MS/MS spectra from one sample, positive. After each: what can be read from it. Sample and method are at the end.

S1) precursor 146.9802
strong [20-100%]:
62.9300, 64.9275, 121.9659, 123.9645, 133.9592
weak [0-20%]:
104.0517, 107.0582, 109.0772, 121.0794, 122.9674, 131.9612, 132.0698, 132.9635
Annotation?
Likely inorganic or metal-containing ion. Estimated probability 0.80. Eluted at 789 s.

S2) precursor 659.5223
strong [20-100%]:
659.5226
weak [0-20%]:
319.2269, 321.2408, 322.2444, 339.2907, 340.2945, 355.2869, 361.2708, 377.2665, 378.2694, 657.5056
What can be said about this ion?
C39H72NaO6+; most likely C39H72O6 as [M+Na]+. No structure assigned. Likely class: Glycerolipids. Estimated probability 0.96. Eluted at 662 s.
Ranked candidates for C39H72O6 [M+Na]+: CCCCCCC(O)CC=CCCCCCCCC(=O)OCCCOC(=O)CCCCCCCC=CCC(O)CCCCCC (0.11) | CCCCCCC(O)CC=CCCCCCCCC(=O)OCC(C)OC(=O)CCCCCCCC=CCC(O)CCCCCC (0.06) | none of these (0.83)
Annotated peaks: 319.2269: C20H31O3+ | 321.2408: C18H34NaO3+ | 361.2708: C21H38NaO3+ | 377.2665: C21H38NaO4+ | 659.5226: C39H72NaO6+ precursor

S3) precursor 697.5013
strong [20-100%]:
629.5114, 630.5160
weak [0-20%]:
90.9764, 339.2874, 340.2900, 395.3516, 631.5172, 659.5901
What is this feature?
Likely inorganic or metal-containing ion. Estimated probability 0.80. Eluted at 746 s.

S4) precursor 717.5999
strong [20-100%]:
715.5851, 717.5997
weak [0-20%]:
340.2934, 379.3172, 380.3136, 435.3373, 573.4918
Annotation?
Composition C43H82NaO6+; not identified further. This scan alone may not settle the call. Eluted at 747 s.

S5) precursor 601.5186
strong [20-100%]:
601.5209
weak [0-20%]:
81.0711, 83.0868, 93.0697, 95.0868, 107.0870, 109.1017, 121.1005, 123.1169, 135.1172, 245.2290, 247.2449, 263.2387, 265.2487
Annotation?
Composition C39H69O4+; not identified further. This scan alone may not settle the call. Eluted at 723 s.

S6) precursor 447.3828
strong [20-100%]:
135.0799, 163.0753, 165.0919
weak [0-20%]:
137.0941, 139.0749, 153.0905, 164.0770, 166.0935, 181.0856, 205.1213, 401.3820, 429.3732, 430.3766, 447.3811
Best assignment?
C29H51O3+; most likely C29H50O3 as [M+H]+. No structure assigned. This scan alone may not settle the call. Estimated probability 0.72. Eluted at 658 s.
Ranked candidates for C29H50O3 [M+H]+: Tocopherylquinone, CC1=C(C)C(=O)C(CCC(C)(O)CCCC(C)CCCC(C)CCCC(C)C)=C(C)C1=O (0.24) | Cc1c(O)c(C)c2c(c1CO)OC(C)(CCCC(C)CCCC(C)CCCC(C)C)CC2 (0.13) | CC1=C(C)C2(O)OC(C)(CCCC(C)CCCC(C)CCCC(C)C)CCC2=C(C)C1=O (0.07) | CC1=C(C)C2=C(CCC(C)(CCCC(C)CCCC(C)CCCC(C)C)O2)C(C)(O)C1=O (0.07) | CCCCCCCCCCCCCCCCC1(C)CCC2=C(C)C(=O)C(C)=C(C)C2(O)O1 (0.06) | none of these (0.43)
Annotated peaks: 135.0799: C9H11O+ | 139.0749: C8H11O2+ | 153.0905: C9H13O2+ | 163.0753: C10H11O2+ | 165.0919: C10H13O2+ | 181.0856: C10H13O3+ | 205.1213: C13H17O2+ | 429.3732: C29H49O2+ loss of H2O | 447.3811: C29H51O3+ precursor

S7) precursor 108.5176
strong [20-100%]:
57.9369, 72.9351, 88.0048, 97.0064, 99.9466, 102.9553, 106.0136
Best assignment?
Likely inorganic or metal-containing ion. This scan alone may not settle the call. Estimated probability 0.78. Eluted at 794 s.

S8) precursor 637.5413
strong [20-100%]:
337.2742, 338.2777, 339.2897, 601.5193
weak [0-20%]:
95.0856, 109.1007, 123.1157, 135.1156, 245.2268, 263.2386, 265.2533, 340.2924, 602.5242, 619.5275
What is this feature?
Ion formula probably C39H73O6+. Eluted at 663 s.
Annotated peaks: 95.0856: C7H11+ | 109.1007: C8H13+ | 245.2268: C18H29+ | 265.2533: C18H33O+ | 337.2742: C21H37O3+ | 339.2897: C21H39O3+ | 601.5193: C39H69O4+ loss of 2 H2O | 619.5275: C39H71O5+ loss of H2O

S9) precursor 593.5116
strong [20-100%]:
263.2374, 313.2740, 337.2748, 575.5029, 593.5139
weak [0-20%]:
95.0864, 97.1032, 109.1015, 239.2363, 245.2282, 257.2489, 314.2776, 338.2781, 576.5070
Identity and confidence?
Fragments with one fitting formula: 109.1015 C8H13+. No formula scored well. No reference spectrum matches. Eluted at 660 s.

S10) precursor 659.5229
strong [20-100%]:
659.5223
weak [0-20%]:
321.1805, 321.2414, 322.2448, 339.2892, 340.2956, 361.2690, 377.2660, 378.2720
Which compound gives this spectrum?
C39H72NaO6+; most likely C39H72O6 as [M+Na]+. No structure assigned. Likely class: Glycerolipids. Estimated probability 0.97. Eluted at 695 s.
Ranked candidates for C39H72O6 [M+Na]+: CCCCCCC(O)CC=CCCCCCCCC(=O)OCCCOC(=O)CCCCCCCC=CCC(O)CCCCCC (0.11) | CCCCCCC(O)CC=CCCCCCCCC(=O)OCC(C)OC(=O)CCCCCCCC=CCC(O)CCCCCC (0.06) | none of these (0.83)
Annotated peaks: 321.2414: C20H33O3+ | 339.2892: C21H39O3+ | 377.2660: C21H38NaO4+ | 659.5223: C39H72NaO6+ precursor

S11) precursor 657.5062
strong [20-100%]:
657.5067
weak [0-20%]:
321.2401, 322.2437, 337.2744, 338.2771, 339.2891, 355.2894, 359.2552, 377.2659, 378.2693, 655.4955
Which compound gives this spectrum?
Ion formula probably C39H70NaO6+. Estimated probability 0.73. Eluted at 640 s.
Annotated peaks: 321.2401: C18H34NaO3+ | 337.2744: C21H37O3+ | 339.2891: C21H39O3+ | 359.2552: C21H36NaO3+ | 377.2659: C21H38NaO4+ | 657.5067: C39H70NaO6+ precursor

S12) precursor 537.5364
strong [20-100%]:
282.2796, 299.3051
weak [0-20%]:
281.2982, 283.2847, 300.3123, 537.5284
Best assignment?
Tentatively N-[2-(hexadecanoylamino)ethyl]hexadecanamide, CCCCCCCCCCCCCCCC(=O)NCCNC(=O)CCCCCCCCCCCCCCC or a related isomer (C34H68N2O2, [M+H]+). Likely class: Fatty Acyls. Estimated probability 0.68. Eluted at 719 s.
Ranked candidates for C34H68N2O2 [M+H]+: N-[2-(hexadecanoylamino)ethyl]hexadecanamide, CCCCCCCCCCCCCCCC(=O)NCCNC(=O)CCCCCCCCCCCCCCC (0.68) | none of these (0.32)
Annotated peaks: 282.2796: C18H36NO+ | 299.3051: C18H39N2O+

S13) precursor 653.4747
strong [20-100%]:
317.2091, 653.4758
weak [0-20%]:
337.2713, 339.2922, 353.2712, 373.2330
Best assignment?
Ion formula probably C39H66NaO6+. Eluted at 634 s.
Annotated peaks: 317.2091: C18H30NaO3+ | 337.2713: C19H38NaO3+ | 653.4758: C39H66NaO6+ precursor

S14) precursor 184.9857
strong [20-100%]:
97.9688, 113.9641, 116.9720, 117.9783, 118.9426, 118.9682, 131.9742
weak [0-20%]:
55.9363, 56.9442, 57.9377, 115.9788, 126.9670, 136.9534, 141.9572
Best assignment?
Likely inorganic or metal-containing ion. This scan alone may not settle the call. Estimated probability 0.78. Eluted at 796 s.

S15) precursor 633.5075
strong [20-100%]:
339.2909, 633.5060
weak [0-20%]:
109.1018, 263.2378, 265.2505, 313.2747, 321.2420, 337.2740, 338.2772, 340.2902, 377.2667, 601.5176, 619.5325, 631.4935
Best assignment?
Ion formula probably C39H69O6+. This scan alone may not settle the call. Eluted at 661 s.

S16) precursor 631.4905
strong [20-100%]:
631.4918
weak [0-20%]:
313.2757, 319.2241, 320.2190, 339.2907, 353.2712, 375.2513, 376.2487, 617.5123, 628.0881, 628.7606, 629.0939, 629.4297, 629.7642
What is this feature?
Ion formula probably C37H68NaO6+. Eluted at 671 s.

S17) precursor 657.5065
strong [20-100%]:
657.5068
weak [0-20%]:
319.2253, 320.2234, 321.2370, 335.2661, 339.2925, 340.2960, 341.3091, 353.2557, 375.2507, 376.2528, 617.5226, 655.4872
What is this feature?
Ion formula probably C39H70NaO6+. Eluted at 673 s.
Annotated peaks: 319.2253: C18H32NaO3+ | 375.2507: C21H36NaO4+ | 657.5068: C39H70NaO6+ precursor

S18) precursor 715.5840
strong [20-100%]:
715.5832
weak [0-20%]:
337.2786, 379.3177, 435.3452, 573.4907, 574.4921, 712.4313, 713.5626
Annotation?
Composition C43H80NaO6+; not identified further. This scan alone may not settle the call. Eluted at 712 s.

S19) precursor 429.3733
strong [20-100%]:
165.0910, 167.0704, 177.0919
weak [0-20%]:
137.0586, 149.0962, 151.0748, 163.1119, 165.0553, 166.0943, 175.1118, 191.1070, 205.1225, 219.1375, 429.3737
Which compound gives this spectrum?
Ion formula probably C29H49O2+. Estimated probability 0.58. Eluted at 641 s.
Ranked candidates: Cc1c(C)c2c(c(C)c1O)C=CC(C)(CCCC(C)CCCC(C)CCCC(C)C)O2 as [M+H]+ (0.30) | Tocopherylquinone, CC1=C(C)C(=O)C(CCC(C)(O)CCCC(C)CCCC(C)CCCC(C)C)=C(C)C1=O as [M+H-H2O]+ (0.07) | none of these (0.63)
Annotated peaks: 149.0962: C10H13O+ | 151.0748: C9H11O2+ | 163.1119: C11H15O+ | 165.0910: C10H13O2+ | 175.1118: C12H15O+ | 177.0919: C11H13O2+ | 191.1070: C12H15O2+ | 205.1225: C13H17O2+ | 219.1375: C14H19O2+ | 429.3737: C29H49O2+ precursor

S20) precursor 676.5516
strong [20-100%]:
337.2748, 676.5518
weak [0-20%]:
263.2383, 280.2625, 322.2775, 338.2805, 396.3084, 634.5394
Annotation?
Ion formula probably C41H74NO6+. Another ion of the same compound would help confirm this. Estimated probability 0.70. Eluted at 669 s.
Annotated peaks: 280.2625: C18H34NO+ | 337.2748: C21H37O3+ | 634.5394: C39H72NO5+ loss of C2H2O | 676.5518: C41H74NO6+ precursor

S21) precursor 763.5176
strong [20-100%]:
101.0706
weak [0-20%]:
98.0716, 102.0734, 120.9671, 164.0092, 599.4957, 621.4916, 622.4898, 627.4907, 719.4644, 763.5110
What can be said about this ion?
Fragments with one fitting formula: 101.0706 C4H9N2O+, 98.0716 C4H8N3+. No formula scored well. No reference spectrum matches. Eluted at 709 s.

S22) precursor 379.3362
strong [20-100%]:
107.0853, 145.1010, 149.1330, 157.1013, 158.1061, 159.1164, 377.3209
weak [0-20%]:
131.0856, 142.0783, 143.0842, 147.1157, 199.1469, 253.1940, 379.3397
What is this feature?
C28H43+; most likely C28H46O2 as [M+H-2H2O]+. No structure assigned. Likely class: Steroids and steroid derivatives. Estimated probability 0.76. Eluted at 638 s.
Annotated peaks: 107.0853: C8H11+ | 131.0856: C10H11+ | 142.0783: C11H10+• | 145.1010: C11H13+ | 149.1330: C11H17+ | 157.1013: C12H13+ | 159.1164: C12H15+ | 379.3397: C28H43+ precursor

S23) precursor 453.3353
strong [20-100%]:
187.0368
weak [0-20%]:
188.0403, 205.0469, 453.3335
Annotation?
Ion formula probably C28H46NaO3+. Estimated probability 0.58. Eluted at 641 s.
Ranked candidates for C28H46O3 [M+Na]+: Cc1c(O)cc2c(c1C=O)OC(C)(CCCC(C)CCCC(C)CCCC(C)C)CC2 (0.11) | Cc1cc(O)c(C=O)c2c1OC(C)(CCCC(C)CCCC(C)CCCC(C)C)CC2 (0.10) | CC(=O)c1c(O)ccc2c1OC(C)(CCCC(C)CCCC(C)CCCC(C)C)CC2 (0.06) | CC(=O)c1cc2c(cc1O)OC(C)(CCCC(C)CCCC(C)CCCC(C)C)CC2 (0.04) | none of these (0.69)
Annotated peaks: 187.0368: C9H8NaO3+ | 453.3335: C28H46NaO3+ precursor

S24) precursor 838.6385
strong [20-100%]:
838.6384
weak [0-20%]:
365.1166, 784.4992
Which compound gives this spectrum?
Composition C46H89NNaO10+; not identified further. Another ion of the same compound would help confirm this. Eluted at 686 s.

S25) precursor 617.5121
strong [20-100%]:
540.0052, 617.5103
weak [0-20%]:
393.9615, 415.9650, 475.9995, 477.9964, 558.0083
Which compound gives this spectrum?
Likely inorganic or metal-containing ion. This scan alone may not settle the call. Estimated probability 0.78. Eluted at 757 s.

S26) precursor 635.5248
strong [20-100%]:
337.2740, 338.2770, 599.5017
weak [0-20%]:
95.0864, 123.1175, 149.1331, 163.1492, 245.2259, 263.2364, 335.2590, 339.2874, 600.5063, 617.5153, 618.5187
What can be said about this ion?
Ion formula probably C39H71O6+. Eluted at 639 s.
Annotated peaks: 95.0864: C7H11+ | 123.1175: C9H15+ | 149.1331: C11H17+ | 245.2259: C18H29+ | 263.2364: C18H31O+ | 335.2590: C21H35O3+ | 337.2740: C21H37O3+ | 599.5017: C39H67O4+ loss of 2 H2O | 617.5153: C39H69O5+ loss of H2O

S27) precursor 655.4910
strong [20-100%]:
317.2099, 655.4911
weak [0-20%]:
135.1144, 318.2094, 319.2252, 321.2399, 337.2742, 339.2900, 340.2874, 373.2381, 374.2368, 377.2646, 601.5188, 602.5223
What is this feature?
Ion formula probably C39H68NaO6+. Eluted at 659 s.

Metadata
Source given for the study: food metagenome
MS platform: maXis
Material: food and beverage
Method: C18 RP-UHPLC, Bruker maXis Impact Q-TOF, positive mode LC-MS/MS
Extract: ethanol
Study: Global Foodomics dataset 3500
Keywords: food
Accession: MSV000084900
